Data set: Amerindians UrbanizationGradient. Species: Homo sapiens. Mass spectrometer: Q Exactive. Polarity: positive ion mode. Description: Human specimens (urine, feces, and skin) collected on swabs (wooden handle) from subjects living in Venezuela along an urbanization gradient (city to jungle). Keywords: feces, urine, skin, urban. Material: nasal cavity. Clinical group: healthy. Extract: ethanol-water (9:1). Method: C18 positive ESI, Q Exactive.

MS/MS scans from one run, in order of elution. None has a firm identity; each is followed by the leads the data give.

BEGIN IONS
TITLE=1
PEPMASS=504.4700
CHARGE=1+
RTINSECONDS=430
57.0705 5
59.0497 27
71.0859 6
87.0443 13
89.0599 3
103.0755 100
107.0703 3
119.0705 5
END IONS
Low-mass fragments fit 87.0443 C4H7O2+, 71.0859 C5H11+, 59.0497 C3H7O+, 57.0705 C4H9+. No formula scored well. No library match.

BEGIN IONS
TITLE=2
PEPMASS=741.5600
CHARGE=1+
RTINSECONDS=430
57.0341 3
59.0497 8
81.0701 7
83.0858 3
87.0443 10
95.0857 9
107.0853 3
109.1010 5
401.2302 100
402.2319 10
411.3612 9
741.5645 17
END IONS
Low-mass fragments fit 109.1010 C8H13+, 95.0857 C7H11+, 87.0443 C4H7O2+, 81.0701 C6H9+, 59.0497 C3H7O+. Candidate ion formulas, none certain: C41H77N2O9+ (94% of fragment height). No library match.

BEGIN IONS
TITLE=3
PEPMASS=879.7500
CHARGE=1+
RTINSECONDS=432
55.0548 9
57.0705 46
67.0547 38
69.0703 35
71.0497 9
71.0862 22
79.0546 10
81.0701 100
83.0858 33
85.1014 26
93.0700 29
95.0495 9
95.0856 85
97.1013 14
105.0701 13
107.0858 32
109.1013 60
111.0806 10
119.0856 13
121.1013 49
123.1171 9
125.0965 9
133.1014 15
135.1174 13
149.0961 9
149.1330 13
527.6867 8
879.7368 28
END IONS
Low-mass fragments fit 149.1330 C11H17+, 135.1174 C10H15+, 123.1171 C9H15+, 119.0856 C9H11+, 109.1013 C8H13+, 107.0858 C8H11+, 105.0701 C8H9+, 97.1013 C7H13+, 95.0856 C7H11+, 95.0495 C6H7O+, 93.0700 C7H9+, 85.1014 C6H13+, 83.0858 C6H11+, 81.0701 C6H9+, 79.0546 C6H7+, 71.0862 C5H11+, 71.0497 C4H7O+, 69.0703 C5H9+, 67.0547 C5H7+, 57.0705 C4H9+, 55.0548 C4H7+. No formula scored well. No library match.

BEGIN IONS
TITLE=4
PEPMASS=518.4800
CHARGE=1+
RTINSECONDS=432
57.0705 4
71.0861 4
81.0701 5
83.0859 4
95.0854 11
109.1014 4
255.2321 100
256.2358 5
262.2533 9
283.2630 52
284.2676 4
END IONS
Low-mass fragments fit 95.0854 C7H11+, 81.0701 C6H9+. Candidate ion formulas, none certain: C30H64NO5+ (89% of fragment height). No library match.

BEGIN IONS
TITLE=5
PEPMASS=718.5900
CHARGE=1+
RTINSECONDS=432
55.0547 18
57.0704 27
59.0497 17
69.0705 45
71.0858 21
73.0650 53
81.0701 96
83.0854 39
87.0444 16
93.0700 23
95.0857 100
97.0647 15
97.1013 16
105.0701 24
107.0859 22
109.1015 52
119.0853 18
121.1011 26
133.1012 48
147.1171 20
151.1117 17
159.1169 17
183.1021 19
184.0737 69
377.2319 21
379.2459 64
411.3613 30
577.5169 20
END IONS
Low-mass fragments fit 159.1169 C12H15+, 147.1171 C11H15+, 119.0853 C9H11+, 109.1015 C8H13+, 107.0859 C8H11+, 105.0701 C8H9+, 97.1013 C7H13+, 95.0857 C7H11+, 93.0700 C7H9+, 87.0444 C4H7O2+, 83.0854 C6H11+, 81.0701 C6H9+, 73.0650 C4H9O+, 71.0858 C5H11+, 69.0705 C5H9+, 59.0497 C3H7O+, 57.0704 C4H9+, 55.0547 C4H7+. No formula scored well. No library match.

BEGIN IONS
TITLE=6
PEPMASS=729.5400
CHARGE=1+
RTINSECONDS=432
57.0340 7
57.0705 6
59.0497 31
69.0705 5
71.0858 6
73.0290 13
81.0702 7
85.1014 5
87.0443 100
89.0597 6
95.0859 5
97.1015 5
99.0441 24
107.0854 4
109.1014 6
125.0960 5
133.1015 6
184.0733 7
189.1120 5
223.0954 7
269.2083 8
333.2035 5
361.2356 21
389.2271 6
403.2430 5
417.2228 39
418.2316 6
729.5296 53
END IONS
Low-mass fragments fit 109.1014 C8H13+, 89.0597 C4H9O2+, 87.0443 C4H7O2+, 81.0702 C6H9+, 73.0290 C3H5O2+, 71.0858 C5H11+, 69.0705 C5H9+, 59.0497 C3H7O+, 57.0705 C4H9+, 57.0340 C3H5O+. No formula scored well. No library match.

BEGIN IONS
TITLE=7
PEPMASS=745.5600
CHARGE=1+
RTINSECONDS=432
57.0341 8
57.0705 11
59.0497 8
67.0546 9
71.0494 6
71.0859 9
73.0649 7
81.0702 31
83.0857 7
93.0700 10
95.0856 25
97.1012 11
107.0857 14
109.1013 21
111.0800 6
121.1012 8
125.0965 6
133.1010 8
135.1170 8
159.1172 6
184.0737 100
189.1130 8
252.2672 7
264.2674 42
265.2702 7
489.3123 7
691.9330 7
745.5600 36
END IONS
Low-mass fragments fit 159.1172 C12H15+, 135.1170 C10H15+, 109.1013 C8H13+, 107.0857 C8H11+, 97.1012 C7H13+, 95.0856 C7H11+, 93.0700 C7H9+, 83.0857 C6H11+, 81.0702 C6H9+, 71.0859 C5H11+, 71.0494 C4H7O+, 67.0546 C5H7+, 59.0497 C3H7O+, 57.0705 C4H9+, 57.0341 C3H5O+. No formula scored well. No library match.

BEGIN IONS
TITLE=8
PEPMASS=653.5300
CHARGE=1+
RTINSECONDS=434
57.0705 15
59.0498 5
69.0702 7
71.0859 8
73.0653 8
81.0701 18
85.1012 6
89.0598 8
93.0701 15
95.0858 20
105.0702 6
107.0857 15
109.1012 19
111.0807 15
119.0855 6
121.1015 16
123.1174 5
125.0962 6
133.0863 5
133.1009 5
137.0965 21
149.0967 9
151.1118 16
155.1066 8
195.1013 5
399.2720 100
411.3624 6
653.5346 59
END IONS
Low-mass fragments fit 149.0967 C10H13O+, 137.0965 C9H13O+, 119.0855 C9H11+, 111.0807 C7H11O+, 109.1012 C8H13+, 107.0857 C8H11+, 105.0702 C8H9+, 95.0858 C7H11+, 93.0701 C7H9+, 89.0598 C4H9O2+, 85.1012 C6H13+, 81.0701 C6H9+, 73.0653 C4H9O+, 71.0859 C5H11+, 69.0702 C5H9+, 57.0705 C4H9+. No formula scored well. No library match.

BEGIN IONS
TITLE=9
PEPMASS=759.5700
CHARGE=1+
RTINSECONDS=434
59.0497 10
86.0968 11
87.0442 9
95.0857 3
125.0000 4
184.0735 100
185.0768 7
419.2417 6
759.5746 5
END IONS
Tentatively the lipid PC 34:2 (C42H80NO8P, [M+H]+). What was isolated is the M+1 isotope of that ion.

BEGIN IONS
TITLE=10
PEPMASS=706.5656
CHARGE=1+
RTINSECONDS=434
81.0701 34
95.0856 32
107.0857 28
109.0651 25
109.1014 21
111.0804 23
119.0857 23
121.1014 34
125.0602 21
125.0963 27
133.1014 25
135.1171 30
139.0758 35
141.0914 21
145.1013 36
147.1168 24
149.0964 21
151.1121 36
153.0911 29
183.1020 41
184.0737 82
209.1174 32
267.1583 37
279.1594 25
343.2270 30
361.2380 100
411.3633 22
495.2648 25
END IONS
Low-mass fragments fit 151.1121 C10H15O+, 147.1168 C11H15+, 145.1013 C11H13+, 141.0914 C8H13O2+, 135.1171 C10H15+, 125.0602 C7H9O2+, 119.0857 C9H11+, 109.1014 C8H13+, 109.0651 C7H9O+, 107.0857 C8H11+, 95.0856 C7H11+, 81.0701 C6H9+. No formula scored well. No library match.

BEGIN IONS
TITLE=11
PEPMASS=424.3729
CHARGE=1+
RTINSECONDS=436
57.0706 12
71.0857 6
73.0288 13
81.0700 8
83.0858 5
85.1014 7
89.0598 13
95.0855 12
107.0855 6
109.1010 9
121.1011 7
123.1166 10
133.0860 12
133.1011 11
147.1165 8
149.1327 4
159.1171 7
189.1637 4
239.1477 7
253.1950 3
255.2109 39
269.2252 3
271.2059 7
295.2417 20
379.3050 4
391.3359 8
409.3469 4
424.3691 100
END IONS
Low-mass fragments fit 159.1171 C12H15+, 149.1327 C11H17+, 147.1165 C11H15+, 123.1166 C9H15+, 109.1010 C8H13+, 107.0855 C8H11+, 95.0855 C7H11+, 89.0598 C4H9O2+, 85.1014 C6H13+, 83.0858 C6H11+, 81.0700 C6H9+, 73.0288 C3H5O2+, 71.0857 C5H11+, 57.0706 C4H9+. No formula scored well. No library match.

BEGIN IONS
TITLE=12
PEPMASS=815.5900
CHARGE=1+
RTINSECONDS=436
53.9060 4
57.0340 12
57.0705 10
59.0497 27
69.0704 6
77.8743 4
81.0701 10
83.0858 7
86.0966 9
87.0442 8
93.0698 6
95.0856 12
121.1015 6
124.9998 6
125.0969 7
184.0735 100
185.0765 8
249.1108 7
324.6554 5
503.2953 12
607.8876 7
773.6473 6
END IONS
Low-mass fragments fit 95.0856 C7H11+, 93.0698 C7H9+, 87.0442 C4H7O2+, 86.0966 C5H12N+, 83.0858 C6H11+, 81.0701 C6H9+, 69.0704 C5H9+, 59.0497 C3H7O+, 57.0705 C4H9+, 57.0340 C3H5O+. No formula scored well. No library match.

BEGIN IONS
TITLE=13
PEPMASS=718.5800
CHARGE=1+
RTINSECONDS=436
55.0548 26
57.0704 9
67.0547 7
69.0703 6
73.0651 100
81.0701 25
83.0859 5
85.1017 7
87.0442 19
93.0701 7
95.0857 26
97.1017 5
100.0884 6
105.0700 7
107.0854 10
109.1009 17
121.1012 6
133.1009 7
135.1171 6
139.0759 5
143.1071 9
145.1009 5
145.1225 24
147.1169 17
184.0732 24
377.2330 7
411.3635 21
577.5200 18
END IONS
Low-mass fragments fit 147.1169 C11H15+, 145.1009 C11H13+, 143.1071 C8H15O2+, 135.1171 C10H15+, 109.1009 C8H13+, 107.0854 C8H11+, 105.0700 C8H9+, 97.1017 C7H13+, 95.0857 C7H11+, 93.0701 C7H9+, 87.0442 C4H7O2+, 85.1017 C6H13+, 83.0859 C6H11+, 81.0701 C6H9+, 73.0651 C4H9O+, 69.0703 C5H9+, 67.0547 C5H7+, 57.0704 C4H9+, 55.0548 C4H7+. Candidate ion formulas, none certain: C40H80NO9+ (94% of fragment height). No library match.

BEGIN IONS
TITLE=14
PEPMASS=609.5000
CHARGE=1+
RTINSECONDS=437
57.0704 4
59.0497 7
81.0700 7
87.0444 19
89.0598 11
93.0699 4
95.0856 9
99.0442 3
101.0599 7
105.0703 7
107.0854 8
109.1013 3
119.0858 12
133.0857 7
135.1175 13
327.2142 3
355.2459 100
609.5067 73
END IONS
Low-mass fragments fit 135.1175 C10H15+, 119.0858 C9H11+, 107.0854 C8H11+, 105.0703 C8H9+, 101.0599 C5H9O2+, 95.0856 C7H11+, 89.0598 C4H9O2+, 87.0444 C4H7O2+, 81.0700 C6H9+, 59.0497 C3H7O+. No formula scored well. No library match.

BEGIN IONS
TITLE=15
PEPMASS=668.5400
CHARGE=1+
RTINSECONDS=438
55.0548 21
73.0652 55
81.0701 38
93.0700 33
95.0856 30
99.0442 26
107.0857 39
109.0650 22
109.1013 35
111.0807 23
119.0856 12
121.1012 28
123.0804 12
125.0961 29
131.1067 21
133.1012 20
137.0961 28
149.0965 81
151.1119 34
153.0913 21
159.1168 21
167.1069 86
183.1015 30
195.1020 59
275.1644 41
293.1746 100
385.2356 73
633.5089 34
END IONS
Low-mass fragments fit 159.1168 C12H15+, 149.0965 C10H13O+, 119.0856 C9H11+, 111.0807 C7H11O+, 109.1013 C8H13+, 107.0857 C8H11+, 95.0856 C7H11+, 93.0700 C7H9+, 81.0701 C6H9+, 73.0652 C4H9O+, 55.0548 C4H7+. No formula scored well. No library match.

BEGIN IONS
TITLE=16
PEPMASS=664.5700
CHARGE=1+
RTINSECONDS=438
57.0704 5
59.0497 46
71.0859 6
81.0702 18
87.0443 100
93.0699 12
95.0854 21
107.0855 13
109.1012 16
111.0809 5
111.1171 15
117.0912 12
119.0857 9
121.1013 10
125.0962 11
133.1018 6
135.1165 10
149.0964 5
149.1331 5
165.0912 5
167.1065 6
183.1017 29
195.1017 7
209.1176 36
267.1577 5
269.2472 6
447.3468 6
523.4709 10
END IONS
Low-mass fragments fit 149.1331 C11H17+, 135.1165 C10H15+, 119.0857 C9H11+, 111.1171 C8H15+, 111.0809 C7H11O+, 109.1012 C8H13+, 107.0855 C8H11+, 95.0854 C7H11+, 93.0699 C7H9+, 87.0443 C4H7O2+, 81.0702 C6H9+, 71.0859 C5H11+, 59.0497 C3H7O+, 57.0704 C4H9+. Candidate ion formulas, none certain: C44H74NO3+ (96% of fragment height). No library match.

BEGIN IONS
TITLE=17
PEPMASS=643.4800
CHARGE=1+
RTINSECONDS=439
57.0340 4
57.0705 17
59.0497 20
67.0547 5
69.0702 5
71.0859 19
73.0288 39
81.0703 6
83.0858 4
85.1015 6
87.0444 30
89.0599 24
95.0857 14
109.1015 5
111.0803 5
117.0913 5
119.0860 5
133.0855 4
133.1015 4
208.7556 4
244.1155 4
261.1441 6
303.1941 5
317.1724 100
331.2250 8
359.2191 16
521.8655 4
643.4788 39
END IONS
Low-mass fragments fit 109.1015 C8H13+, 95.0857 C7H11+, 89.0599 C4H9O2+, 87.0444 C4H7O2+, 85.1015 C6H13+, 81.0703 C6H9+, 73.0288 C3H5O2+, 71.0859 C5H11+, 59.0497 C3H7O+, 57.0705 C4H9+. No formula scored well. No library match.

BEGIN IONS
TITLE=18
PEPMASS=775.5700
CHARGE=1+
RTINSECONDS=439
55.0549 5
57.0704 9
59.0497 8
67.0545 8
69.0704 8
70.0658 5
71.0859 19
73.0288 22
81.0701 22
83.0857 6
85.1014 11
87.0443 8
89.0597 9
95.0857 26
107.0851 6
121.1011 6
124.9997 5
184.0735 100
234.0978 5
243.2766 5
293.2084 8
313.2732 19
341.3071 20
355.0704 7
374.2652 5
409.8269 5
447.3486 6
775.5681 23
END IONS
Low-mass fragments fit 107.0851 C8H11+, 95.0857 C7H11+, 89.0597 C4H9O2+, 87.0443 C4H7O2+, 85.1014 C6H13+, 83.0857 C6H11+, 81.0701 C6H9+, 73.0288 C3H5O2+, 71.0859 C5H11+, 69.0704 C5H9+, 67.0545 C5H7+, 59.0497 C3H7O+, 57.0704 C4H9+, 55.0549 C4H7+. No formula scored well. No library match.

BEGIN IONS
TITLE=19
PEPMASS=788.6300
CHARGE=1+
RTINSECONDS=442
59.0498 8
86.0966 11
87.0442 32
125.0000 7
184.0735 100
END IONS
Low-mass fragments fit 87.0442 C4H7O2+, 86.0966 C5H12N+, 59.0498 C3H7O+. No formula scored well. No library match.
